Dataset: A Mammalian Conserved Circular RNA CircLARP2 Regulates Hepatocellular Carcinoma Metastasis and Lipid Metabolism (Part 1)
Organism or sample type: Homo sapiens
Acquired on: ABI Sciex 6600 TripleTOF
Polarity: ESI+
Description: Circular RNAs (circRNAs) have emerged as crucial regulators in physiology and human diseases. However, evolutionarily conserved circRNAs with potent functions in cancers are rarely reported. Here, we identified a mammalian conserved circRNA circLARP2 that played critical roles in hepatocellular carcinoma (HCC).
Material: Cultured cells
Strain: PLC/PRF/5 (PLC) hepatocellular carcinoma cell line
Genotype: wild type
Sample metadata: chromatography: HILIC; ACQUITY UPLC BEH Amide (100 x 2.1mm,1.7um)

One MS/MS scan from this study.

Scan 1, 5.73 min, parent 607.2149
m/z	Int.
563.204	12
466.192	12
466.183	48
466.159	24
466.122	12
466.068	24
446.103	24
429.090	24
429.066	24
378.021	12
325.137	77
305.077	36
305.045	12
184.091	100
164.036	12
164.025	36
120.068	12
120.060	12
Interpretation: Ranked ion formulas (unconfirmed): C35H32FN4O3S+ (100% of fragment height). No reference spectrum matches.
